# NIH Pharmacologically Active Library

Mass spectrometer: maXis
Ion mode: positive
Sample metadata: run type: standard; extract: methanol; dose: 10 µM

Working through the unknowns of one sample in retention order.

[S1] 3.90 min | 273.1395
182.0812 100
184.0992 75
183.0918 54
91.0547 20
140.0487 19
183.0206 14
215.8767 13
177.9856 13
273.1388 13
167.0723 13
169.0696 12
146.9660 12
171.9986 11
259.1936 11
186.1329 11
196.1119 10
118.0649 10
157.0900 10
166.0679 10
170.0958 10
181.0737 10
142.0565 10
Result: Best ion formula, uncertain: C19H17N2+.

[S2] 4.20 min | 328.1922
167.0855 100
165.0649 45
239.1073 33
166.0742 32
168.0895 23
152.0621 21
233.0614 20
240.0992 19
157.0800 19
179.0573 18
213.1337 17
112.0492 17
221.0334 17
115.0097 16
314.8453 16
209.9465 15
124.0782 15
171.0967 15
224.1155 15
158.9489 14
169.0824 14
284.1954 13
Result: Best ion formula, uncertain: C20H26NO3+. Much of the strong signal is not assigned to this ion.

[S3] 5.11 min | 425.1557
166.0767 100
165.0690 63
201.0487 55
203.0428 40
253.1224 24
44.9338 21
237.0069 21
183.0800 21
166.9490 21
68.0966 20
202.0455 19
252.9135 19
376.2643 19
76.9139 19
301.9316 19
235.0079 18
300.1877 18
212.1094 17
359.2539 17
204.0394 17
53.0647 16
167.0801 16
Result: Best ion formula, uncertain: C23H26ClN4S+.

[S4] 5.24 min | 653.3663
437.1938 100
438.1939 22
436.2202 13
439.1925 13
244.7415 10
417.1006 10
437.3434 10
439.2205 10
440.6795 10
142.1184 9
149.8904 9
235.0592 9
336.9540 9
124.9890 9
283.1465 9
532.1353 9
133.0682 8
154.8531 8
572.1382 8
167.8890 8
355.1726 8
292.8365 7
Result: Best ion formula, uncertain: C36H54NaO9+.

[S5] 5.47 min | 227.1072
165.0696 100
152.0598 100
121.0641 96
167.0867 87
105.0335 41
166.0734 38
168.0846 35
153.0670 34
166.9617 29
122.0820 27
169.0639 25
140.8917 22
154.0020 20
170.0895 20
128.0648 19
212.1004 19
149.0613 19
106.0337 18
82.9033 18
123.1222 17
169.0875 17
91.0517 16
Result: Ion formula C15H15O2+; adduct and structure open. Much of the strong signal is not assigned to this ion.

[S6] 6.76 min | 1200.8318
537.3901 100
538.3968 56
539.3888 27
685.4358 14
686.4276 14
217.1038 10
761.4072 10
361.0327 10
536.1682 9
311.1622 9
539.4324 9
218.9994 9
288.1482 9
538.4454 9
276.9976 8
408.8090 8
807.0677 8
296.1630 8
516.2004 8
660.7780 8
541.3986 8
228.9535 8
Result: Best ion formula, uncertain: C62H110N11O12+. Much of the strong signal is not assigned to this ion.

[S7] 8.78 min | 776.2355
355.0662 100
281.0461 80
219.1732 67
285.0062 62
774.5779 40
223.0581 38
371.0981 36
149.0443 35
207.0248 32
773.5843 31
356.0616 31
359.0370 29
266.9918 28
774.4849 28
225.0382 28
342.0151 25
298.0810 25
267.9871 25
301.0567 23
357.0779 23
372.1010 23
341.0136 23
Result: Likely siloxane background ion. A better scan would help confirm this.
